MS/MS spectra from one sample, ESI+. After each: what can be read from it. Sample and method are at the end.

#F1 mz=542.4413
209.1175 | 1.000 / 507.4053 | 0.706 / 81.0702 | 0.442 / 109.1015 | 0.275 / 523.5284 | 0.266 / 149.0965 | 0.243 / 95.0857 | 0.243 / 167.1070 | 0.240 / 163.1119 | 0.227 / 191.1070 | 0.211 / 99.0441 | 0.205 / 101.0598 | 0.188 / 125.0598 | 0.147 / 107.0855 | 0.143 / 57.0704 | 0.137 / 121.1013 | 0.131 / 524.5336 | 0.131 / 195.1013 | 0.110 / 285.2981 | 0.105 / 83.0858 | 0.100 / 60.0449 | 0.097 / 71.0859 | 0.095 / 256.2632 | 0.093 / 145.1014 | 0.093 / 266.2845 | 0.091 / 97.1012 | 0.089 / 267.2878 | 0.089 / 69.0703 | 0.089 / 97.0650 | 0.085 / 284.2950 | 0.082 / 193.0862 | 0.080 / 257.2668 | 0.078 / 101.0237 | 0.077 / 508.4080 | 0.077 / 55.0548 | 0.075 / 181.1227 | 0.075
C31H60NO6+; most likely C31H56O6 as [M+NH4]+. No structure assigned. This scan alone may not settle the call. RT 6.3 min.
Assigned peaks: 507.4053 = C31H55O5+ loss of H2O + NH3; 284.2950 = C18H38NO+; 266.2845 = C18H36N+; 256.2632 = C16H34NO+; 209.1175 = C12H17O3+; 195.1013 = C11H15O3+; 193.0862 = C11H13O3+; 191.1070 = C12H15O2+; 181.1227 = C11H17O2+; 167.1070 = C10H15O2+; 163.1119 = C11H15O+; 145.1014 = C11H13+; 125.0598 = C7H9O2+; 109.1015 = C8H13+; 107.0855 = C8H11+; 101.0598 = C5H9O2+; 101.0237 = C4H5O3+; 99.0441 = C5H7O2+; 97.1012 = C7H13+; 97.0650 = C6H9O+; 95.0857 = C7H11+; 83.0858 = C6H11+; 81.0702 = C6H9+; 71.0859 = C5H11+; 69.0703 = C5H9+; 57.0704 = C4H9+; 55.0548 = C4H7+

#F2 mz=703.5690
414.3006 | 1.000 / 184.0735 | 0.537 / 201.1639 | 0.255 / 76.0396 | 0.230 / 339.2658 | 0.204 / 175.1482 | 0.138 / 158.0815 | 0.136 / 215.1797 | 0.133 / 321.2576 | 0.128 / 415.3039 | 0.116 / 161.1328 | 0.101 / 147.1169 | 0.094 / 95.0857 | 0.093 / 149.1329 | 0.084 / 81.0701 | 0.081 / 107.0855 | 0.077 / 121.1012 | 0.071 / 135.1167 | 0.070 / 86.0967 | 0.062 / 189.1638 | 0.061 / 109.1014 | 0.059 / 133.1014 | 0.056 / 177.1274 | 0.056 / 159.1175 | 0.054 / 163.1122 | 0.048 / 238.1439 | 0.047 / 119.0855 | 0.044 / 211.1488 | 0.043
Fragments with one fitting formula: 161.1328 C12H17+, 159.1175 C12H15+, 158.0815 C7H12NO3+, 149.1329 C11H17+, 147.1169 C11H15+, 135.1167 C10H15+, 109.1014 C8H13+, 107.0855 C8H11+, 95.0857 C7H11+, 86.0967 C5H12N+, 81.0701 C6H9+, 76.0396 C2H6NO2+. RT 6.3 min.

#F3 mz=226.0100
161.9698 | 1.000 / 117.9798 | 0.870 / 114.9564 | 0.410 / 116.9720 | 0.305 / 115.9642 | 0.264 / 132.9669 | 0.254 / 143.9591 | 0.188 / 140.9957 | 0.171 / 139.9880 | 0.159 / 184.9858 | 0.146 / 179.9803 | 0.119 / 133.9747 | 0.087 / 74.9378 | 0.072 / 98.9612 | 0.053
Reads as inorganic or metal-containing ion. RT 6.3 min.

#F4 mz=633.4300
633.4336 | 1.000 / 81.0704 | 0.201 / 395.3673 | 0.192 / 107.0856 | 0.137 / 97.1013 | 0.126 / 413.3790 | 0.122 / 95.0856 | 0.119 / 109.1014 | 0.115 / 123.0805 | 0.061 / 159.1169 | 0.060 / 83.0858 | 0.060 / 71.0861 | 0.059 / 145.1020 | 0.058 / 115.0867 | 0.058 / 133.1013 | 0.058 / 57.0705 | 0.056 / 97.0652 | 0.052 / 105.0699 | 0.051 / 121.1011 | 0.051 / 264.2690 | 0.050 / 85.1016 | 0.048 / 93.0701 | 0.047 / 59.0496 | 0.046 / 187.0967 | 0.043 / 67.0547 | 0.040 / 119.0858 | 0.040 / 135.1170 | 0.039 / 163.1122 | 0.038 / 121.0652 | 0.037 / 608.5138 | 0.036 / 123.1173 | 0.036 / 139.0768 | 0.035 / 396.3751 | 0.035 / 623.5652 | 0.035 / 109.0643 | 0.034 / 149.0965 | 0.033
Fragments with one fitting formula: 163.1122 C11H15O+, 159.1169 C12H15+, 145.1020 C11H13+, 135.1170 C10H15+, 123.1173 C9H15+, 121.0652 C8H9O+, 119.0858 C9H11+, 115.0867 C5H11N2O+, 109.1014 C8H13+, 107.0856 C8H11+, 105.0699 C8H9+, 97.1013 C7H13+, 97.0652 C6H9O+, 95.0856 C7H11+, 93.0701 C7H9+, 85.1016 C6H13+, 83.0858 C6H11+, 81.0704 C6H9+, 71.0861 C5H11+, 67.0547 C5H7+, 59.0496 C3H7O+, 57.0705 C4H9+. RT 6.3 min.

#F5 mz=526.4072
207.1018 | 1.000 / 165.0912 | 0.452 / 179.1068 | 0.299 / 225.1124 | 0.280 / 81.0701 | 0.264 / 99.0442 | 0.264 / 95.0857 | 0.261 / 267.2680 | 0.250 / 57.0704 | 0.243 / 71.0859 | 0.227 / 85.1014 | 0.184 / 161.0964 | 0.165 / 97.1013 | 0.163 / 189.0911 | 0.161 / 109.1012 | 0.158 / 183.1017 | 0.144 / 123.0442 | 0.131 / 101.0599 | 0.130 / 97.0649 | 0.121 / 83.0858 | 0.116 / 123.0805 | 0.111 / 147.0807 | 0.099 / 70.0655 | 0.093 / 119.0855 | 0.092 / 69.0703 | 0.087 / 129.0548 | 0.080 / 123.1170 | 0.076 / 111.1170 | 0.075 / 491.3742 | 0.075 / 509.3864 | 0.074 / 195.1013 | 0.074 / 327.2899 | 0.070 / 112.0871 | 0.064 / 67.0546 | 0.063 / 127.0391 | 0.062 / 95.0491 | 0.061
C30H56NO6+; most likely C30H52O6 as [M+NH4]+. No structure assigned. This scan alone may not settle the call. RT 6.3 min.
Assigned peaks: 509.3864 = C30H53O6+ loss of NH3; 491.3742 = C30H51O5+ loss of H2O + NH3; 327.2899 = C20H39O3+ loss of C10H17NO3; 267.2680 = C18H35O+; 225.1124 = C12H17O4+; 207.1018 = C12H15O3+; 195.1013 = C11H15O3+; 189.0911 = C12H13O2+; 183.1017 = C10H15O3+; 179.1068 = C11H15O2+; 165.0912 = C10H13O2+; 161.0964 = C11H13O+; 147.0807 = C10H11O+; 129.0548 = C6H9O3+; 127.0391 = C6H7O3+; 123.1170 = C9H15+; 123.0442 = C7H7O2+; 119.0855 = C9H11+; 111.1170 = C8H15+; 109.1012 = C8H13+; 101.0599 = C5H9O2+; 99.0442 = C5H7O2+; 97.1013 = C7H13+; 97.0649 = C6H9O+; 95.0857 = C7H11+; 95.0491 = C6H7O+; 85.1014 = C6H13+; 83.0858 = C6H11+; 81.0701 = C6H9+; 71.0859 = C5H11+; 69.0703 = C5H9+; 67.0546 = C5H7+; 57.0704 = C4H9+

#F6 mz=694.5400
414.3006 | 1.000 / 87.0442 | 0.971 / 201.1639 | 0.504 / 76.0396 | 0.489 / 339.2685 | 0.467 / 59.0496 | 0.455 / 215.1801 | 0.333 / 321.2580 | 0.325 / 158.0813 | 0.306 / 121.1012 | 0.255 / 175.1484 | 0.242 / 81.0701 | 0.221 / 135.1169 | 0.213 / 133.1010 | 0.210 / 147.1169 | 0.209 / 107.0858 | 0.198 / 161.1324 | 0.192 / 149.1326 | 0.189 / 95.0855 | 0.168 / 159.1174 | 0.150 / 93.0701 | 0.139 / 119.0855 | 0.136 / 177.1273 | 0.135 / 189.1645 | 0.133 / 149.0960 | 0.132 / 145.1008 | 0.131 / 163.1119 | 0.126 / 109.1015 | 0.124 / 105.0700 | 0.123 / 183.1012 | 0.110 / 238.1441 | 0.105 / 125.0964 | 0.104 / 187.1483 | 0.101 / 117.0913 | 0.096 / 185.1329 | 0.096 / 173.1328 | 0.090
Candidate ion formulas, none certain: C44H72NO5+ (score 0.76, explains 100%). Under C44H72NO5+: assigned ions: 414.3006 C26H40NO3+, 339.2685 C24H35O+, 321.2580 C24H33+, 238.1441 C13H20NO3+, 215.1801 C16H23+, 201.1639 C15H21+, 189.1645 C14H21+, 187.1483 C14H19+, 185.1329 C14H17+, 183.1012 C10H15O3+, 177.1273 C12H17O+, 175.1484 C13H19+, 173.1328 C13H17+, 163.1119 C11H15O+, 161.1324 C12H17+, 159.1174 C12H15+, 158.0813 C7H12NO3+, 149.1326 C11H17+, 147.1169 C11H15+, 145.1008 C11H13+, 135.1169 C10H15+, 119.0855 C9H11+, 117.0913 C6H13O2+, 109.1015 C8H13+, 107.0858 C8H11+, 105.0700 C8H9+, 95.0855 C7H11+, 93.0701 C7H9+, 87.0442 C4H7O2+, 81.0701 C6H9+, 59.0496 C3H7O+. RT 6.3 min.

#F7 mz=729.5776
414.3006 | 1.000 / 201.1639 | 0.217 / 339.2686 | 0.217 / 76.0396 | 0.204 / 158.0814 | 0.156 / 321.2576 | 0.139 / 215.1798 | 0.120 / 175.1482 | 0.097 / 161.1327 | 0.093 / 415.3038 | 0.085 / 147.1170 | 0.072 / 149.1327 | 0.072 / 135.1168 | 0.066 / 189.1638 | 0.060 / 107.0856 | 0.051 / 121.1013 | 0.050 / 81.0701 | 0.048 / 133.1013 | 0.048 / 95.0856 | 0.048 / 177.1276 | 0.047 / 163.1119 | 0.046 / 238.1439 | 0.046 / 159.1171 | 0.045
C44H77N2O6+; most likely C44H73NO6 as [M+NH4]+. No structure assigned. Likely class: Steroids and steroid derivatives. RT 6.3 min.
Possible structures for C44H73NO6 [M+NH4]+ (probability): CCCCCC=CCC=CCCCCCCCC(=O)OC1CCC2(C)C(CCC3C2CC(O)C2(C)C(C(C)CCC(=O)NCC(=O)O)CCC32)C1, p=21%; CCCCCC=CCC=CCCCCCCCC(=O)OC1CCC2(C)C(C1)CC(O)C1C2CCC2(C)C(C(C)CCC(=O)NCC(=O)O)CCC12 (in silico), p=6%; something else, p=73%
Assigned peaks: 414.3006 = C26H40NO3+; 339.2686 = C24H35O+; 321.2576 = C24H33+; 238.1439 = C13H20NO3+; 215.1798 = C16H23+; 201.1639 = C15H21+; 189.1638 = C14H21+; 177.1276 = C12H17O+; 175.1482 = C13H19+; 163.1119 = C11H15O+; 161.1327 = C12H17+; 159.1171 = C12H15+; 158.0814 = C7H12NO3+; 149.1327 = C11H17+; 147.1170 = C11H15+; 135.1168 = C10H15+; 107.0856 = C8H11+; 95.0856 = C7H11+; 81.0701 = C6H9+; 76.0396 = C2H6NO2+

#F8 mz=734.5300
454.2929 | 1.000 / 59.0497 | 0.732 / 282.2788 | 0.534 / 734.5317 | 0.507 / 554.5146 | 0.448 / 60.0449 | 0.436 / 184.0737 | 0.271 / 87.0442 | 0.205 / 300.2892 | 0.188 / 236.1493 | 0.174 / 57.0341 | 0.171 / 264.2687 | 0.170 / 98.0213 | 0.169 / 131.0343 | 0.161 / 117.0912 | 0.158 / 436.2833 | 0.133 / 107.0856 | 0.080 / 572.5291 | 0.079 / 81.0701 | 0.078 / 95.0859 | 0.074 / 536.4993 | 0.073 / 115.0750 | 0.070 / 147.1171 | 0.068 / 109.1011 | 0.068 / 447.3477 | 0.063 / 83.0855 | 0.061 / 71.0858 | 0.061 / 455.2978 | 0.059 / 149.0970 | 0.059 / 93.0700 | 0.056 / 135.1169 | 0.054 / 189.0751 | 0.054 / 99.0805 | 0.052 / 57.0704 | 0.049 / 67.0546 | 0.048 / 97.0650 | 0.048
Ion formula probably C44H73NNaO6+. This ion alone may not settle the call. RT 6.4 min.
Assigned peaks: 734.5317 = C44H73NNaO6+ (precursor); 554.5146 = C34H68NO4+ loss of C10H5NaO2; 536.4993 = C32H67NNaO3+ loss of C12H6O3; 454.2929 = C26H41NNaO4+; 447.3477 = C28H47O4+; 300.2892 = C18H38NO2+; 282.2788 = C18H36NO+; 264.2687 = C18H34N+; 236.1493 = C10H22NO5+; 189.0751 = C8H13O5+; 184.0737 = C10H11NNaO+; 147.1171 = C11H15+; 135.1169 = C10H15+; 131.0343 = C5H7O4+; 117.0912 = C6H13O2+; 115.0750 = C6H11O2+; 109.1011 = C8H13+; 107.0856 = C8H11+; 99.0805 = C6H11O+; 98.0213 = C2H5NNaO2+; 97.0650 = C6H9O+; 95.0859 = C7H11+; 93.0700 = C7H9+; 87.0442 = C4H7O2+; 83.0855 = C6H11+; 81.0701 = C6H9+; 71.0858 = C5H11+; 67.0546 = C5H7+; 60.0449 = C2H6NO+; 59.0497 = C3H7O+; 57.0704 = C4H9+; 57.0341 = C3H5O+

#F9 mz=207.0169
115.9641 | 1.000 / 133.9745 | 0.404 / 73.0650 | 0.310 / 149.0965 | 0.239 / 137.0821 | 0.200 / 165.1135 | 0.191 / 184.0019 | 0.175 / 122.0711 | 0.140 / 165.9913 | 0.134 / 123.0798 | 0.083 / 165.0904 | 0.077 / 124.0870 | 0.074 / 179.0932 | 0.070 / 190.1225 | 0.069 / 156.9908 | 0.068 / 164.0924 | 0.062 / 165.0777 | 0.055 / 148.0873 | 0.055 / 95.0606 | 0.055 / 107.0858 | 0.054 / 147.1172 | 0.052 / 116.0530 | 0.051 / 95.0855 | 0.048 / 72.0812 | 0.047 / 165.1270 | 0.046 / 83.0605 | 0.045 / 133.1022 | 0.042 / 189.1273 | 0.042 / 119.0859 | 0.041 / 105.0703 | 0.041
Reads as inorganic or metal-containing ion. This scan alone may not settle the call. RT 6.4 min.

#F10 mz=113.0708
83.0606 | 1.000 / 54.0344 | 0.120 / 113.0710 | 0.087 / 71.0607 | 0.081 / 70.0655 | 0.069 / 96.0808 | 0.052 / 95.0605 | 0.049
C5H9N2O+; most likely C5H8N2O as [M+H]+. No structure assigned. RT 6.4 min.
Assigned peaks: 113.0710 = C5H9N2O+ (precursor); 95.0605 = C5H7N2+ loss of H2O; 83.0606 = C4H7N2+ loss of CH2O; 71.0607 = C3H7N2+ loss of C2H2O; 70.0655 = C4H8N+ loss of HNCO; 54.0344 = C3H4N+ loss of C2H5NO

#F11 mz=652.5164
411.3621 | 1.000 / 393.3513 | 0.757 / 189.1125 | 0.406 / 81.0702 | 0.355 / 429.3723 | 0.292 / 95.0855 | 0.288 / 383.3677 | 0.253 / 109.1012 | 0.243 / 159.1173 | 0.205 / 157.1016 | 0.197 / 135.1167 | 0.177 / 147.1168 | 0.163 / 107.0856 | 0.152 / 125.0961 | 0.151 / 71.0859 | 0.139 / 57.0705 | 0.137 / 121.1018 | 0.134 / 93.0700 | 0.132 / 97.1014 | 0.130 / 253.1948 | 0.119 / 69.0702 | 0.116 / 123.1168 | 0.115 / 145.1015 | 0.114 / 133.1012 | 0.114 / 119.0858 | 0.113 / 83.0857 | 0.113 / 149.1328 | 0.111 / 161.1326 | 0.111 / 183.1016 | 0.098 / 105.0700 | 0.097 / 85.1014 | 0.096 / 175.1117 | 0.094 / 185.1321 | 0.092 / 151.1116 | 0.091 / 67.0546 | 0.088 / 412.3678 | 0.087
Ion formula probably C38H70NO7+. This scan alone may not settle the call. RT 6.4 min.
Assigned peaks: 429.3723 = C29H49O2+; 383.3677 = C28H47+; 253.1948 = C19H25+; 189.1125 = C9H17O4+; 185.1321 = C14H17+; 183.1016 = C10H15O3+; 175.1117 = C12H15O+; 161.1326 = C12H17+; 159.1173 = C12H15+; 157.1016 = C12H13+; 151.1116 = C10H15O+; 149.1328 = C11H17+; 147.1168 = C11H15+; 145.1015 = C11H13+; 135.1167 = C10H15+; 123.1168 = C9H15+; 119.0858 = C9H11+; 109.1012 = C8H13+; 107.0856 = C8H11+; 105.0700 = C8H9+; 97.1014 = C7H13+; 95.0855 = C7H11+; 93.0700 = C7H9+; 85.1014 = C6H13+; 83.0857 = C6H11+; 81.0702 = C6H9+; 71.0859 = C5H11+; 69.0702 = C5H9+; 67.0546 = C5H7+; 57.0705 = C4H9+

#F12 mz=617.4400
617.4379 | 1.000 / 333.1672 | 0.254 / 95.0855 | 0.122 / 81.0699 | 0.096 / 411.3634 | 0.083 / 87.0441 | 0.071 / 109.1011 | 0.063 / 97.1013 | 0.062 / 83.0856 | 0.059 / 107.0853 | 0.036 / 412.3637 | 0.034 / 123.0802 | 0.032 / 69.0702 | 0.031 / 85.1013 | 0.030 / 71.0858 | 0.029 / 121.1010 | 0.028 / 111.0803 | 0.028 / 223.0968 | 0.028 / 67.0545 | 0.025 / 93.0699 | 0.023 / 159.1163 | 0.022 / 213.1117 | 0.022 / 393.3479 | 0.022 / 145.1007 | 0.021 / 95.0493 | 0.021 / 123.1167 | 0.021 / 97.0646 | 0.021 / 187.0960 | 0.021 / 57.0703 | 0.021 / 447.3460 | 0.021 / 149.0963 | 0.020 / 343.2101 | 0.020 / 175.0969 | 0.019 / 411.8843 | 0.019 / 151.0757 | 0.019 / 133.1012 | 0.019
Ion formula probably C35H62NaO7+. This scan alone may not settle the call. RT 6.4 min.
Assigned peaks: 617.4379 = C35H62NaO7+ (precursor); 411.3634 = C29H47O+; 333.1672 = C17H26NaO5+; 223.0968 = C12H15O4+; 213.1117 = C11H17O4+; 187.0960 = C9H15O4+; 175.0969 = C8H15O4+; 159.1163 = C12H15+; 151.0757 = C9H11O2+; 145.1007 = C11H13+; 123.1167 = C9H15+; 111.0803 = C7H11O+; 109.1011 = C8H13+; 107.0853 = C8H11+; 97.1013 = C7H13+; 97.0646 = C6H9O+; 95.0855 = C7H11+; 95.0493 = C6H7O+; 93.0699 = C7H9+; 87.0441 = C4H7O2+; 85.1013 = C6H13+; 83.0856 = C6H11+; 81.0699 = C6H9+; 71.0858 = C5H11+; 69.0702 = C5H9+; 67.0545 = C5H7+; 57.0703 = C4H9+

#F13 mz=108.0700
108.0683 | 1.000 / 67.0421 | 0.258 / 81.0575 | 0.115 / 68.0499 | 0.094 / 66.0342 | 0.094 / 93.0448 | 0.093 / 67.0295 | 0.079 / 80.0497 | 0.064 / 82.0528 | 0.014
Fragments with one fitting formula: 93.0448 C5H5N2+, 80.0497 C5H6N+, 68.0499 C4H6N+, 67.0295 C3H3N2+, 66.0342 C4H4N+. RT 6.4 min.

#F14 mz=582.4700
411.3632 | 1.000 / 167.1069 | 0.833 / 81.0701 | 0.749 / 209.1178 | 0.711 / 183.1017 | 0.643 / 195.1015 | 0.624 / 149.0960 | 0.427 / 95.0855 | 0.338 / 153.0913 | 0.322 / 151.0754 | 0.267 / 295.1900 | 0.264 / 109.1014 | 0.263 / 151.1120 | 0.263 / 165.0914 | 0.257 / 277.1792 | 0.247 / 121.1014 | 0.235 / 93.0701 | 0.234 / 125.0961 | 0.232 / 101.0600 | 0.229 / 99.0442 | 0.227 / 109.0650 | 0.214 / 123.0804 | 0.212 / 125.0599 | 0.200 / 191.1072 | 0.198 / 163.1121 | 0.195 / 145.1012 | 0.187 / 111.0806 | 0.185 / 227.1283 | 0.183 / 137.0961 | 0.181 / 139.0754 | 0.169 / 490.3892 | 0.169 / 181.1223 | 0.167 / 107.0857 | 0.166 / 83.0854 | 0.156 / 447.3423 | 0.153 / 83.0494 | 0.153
Fragments with one fitting formula: 163.1121 C11H15O+, 151.1120 C10H15O+, 145.1012 C11H13+, 125.0599 C7H9O2+, 111.0806 C7H11O+, 109.1014 C8H13+, 109.0650 C7H9O+, 107.0857 C8H11+, 101.0600 C5H9O2+, 99.0442 C5H7O2+, 95.0855 C7H11+, 93.0701 C7H9+, 83.0854 C6H11+, 83.0494 C5H7O+, 81.0701 C6H9+. Candidate ion formulas, none certain: C34H64NO6+ (score 0.20, explains 92%). RT 6.4 min.

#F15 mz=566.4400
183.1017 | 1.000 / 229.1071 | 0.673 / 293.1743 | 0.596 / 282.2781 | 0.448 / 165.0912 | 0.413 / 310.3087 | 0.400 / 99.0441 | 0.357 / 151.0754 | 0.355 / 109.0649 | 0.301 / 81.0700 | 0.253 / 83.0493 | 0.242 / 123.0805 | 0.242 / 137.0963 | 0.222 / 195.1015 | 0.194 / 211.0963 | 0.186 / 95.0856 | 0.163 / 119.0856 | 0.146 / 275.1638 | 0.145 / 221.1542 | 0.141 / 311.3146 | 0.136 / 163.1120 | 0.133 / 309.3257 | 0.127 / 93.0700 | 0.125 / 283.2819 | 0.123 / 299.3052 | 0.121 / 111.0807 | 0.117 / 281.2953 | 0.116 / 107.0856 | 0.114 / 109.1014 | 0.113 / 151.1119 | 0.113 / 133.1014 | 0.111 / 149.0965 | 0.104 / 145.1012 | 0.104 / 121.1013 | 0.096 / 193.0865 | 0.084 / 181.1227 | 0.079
Candidate ion formulas, none certain: C33H60NO6+ (score 0.57, explains 91%). If right, neutral C33H56O6, [M+NH4]+. Under C33H60NO6+: main product ions: 293.1743 C17H25O4+, 282.2781 C18H36NO+, 275.1638 C17H23O3+, 229.1071 C11H17O5+, 221.1542 C14H21O2+, 211.0963 C11H15O4+, 195.1015 C11H15O3+, 193.0865 C11H13O3+, 183.1017 C10H15O3+, 181.1227 C11H17O2+, 165.0912 C10H13O2+, 163.1120 C11H15O+, 151.1119 C10H15O+, 151.0754 C9H11O2+, 145.1012 C11H13+, 137.0963 C9H13O+, 119.0856 C9H11+, 111.0807 C7H11O+, 109.1014 C8H13+, 109.0649 C7H9O+, 107.0856 C8H11+, 99.0441 C5H7O2+, 95.0856 C7H11+, 93.0700 C7H9+, 83.0493 C5H7O+, 81.0700 C6H9+. RT 6.4 min.

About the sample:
Species: Homo sapiens
MS platform: Q Exactive
Extract: ethanol-water (9:1)
Method: C18 positive ESI, Q Exactive
Clinical group: healthy
Material: feces
Study: Amerindians UrbanizationGradient
Tags: feces, urine, skin, urban
Repository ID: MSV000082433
